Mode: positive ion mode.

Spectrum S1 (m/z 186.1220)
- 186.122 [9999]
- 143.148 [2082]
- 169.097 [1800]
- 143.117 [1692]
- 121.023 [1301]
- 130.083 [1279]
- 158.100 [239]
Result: Precursor loses NH3 to 169.097, HNCO to 143.117. Observed at 102 s.

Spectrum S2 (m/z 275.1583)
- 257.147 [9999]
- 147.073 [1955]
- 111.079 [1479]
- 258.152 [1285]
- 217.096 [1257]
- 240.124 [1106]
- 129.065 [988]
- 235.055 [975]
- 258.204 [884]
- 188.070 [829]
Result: Precursor loses H2O to 257.147. Tentatively N(2)-(3-hydroxy-3-methylhexanoyl)-glutamine, CCCC(C)(O)CC(=O)NC(CCC(N)=O)C(=O)O (C12H22N2O5, [M+H]+). Likely class: Carboxylic acids and derivatives. Observed at 120 s.
Chance of each structure for C12H22N2O5 [M+H]+: N(2)-(3-hydroxy-3-methylhexanoyl)-glutamine, CCCC(C)(O)CC(=O)NC(CCC(N)=O)C(=O)O 54% | other 46%

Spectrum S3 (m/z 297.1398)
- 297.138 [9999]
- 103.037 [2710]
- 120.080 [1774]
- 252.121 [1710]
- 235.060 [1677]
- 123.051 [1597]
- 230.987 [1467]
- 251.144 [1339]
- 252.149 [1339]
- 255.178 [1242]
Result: Precursor loses CH3NO to 252.121. The ion is C12H22N2NaO5+. This ion alone may not settle the call. Observed at 121 s.

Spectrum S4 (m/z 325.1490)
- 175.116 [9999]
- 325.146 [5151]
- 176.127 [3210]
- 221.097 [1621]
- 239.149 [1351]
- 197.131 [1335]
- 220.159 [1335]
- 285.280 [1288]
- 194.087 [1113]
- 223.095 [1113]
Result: Precursor loses C3H2O3 to 239.149. Observed at 152 s.

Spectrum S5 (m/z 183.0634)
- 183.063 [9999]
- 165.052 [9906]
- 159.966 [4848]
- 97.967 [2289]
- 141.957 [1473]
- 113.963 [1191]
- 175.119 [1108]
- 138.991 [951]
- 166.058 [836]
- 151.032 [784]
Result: Precursor loses H2O to 165.052. Tentative composition C9H11O4+. This scan alone may not settle the call. Observed at 154 s.

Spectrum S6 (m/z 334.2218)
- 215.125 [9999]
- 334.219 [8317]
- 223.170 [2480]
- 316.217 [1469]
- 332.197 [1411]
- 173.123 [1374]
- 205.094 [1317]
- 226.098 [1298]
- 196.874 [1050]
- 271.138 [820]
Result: Tentative formulas, best first: C16H32NO6+, score 0.34. Observed at 159 s.

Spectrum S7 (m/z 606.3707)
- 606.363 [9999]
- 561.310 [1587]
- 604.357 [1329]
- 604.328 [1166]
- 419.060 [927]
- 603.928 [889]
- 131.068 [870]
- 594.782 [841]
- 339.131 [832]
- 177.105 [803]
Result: Precursor loses C2H7N to 561.310. Observed at 175 s.

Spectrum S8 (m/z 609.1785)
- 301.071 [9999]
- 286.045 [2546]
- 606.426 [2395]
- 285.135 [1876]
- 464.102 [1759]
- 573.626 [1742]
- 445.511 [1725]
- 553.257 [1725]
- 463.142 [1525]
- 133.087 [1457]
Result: Tentative composition C28H33O15+. Observed at 190 s.

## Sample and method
Source: Homo sapiens
MS platform: maXis
Preparation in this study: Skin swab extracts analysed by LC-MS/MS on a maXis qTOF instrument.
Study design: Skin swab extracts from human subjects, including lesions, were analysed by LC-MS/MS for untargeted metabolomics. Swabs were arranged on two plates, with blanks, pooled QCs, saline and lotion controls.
Material: skin swab extract
Project: skin swabs
Keywords: skin swabs, lesions
MassIVE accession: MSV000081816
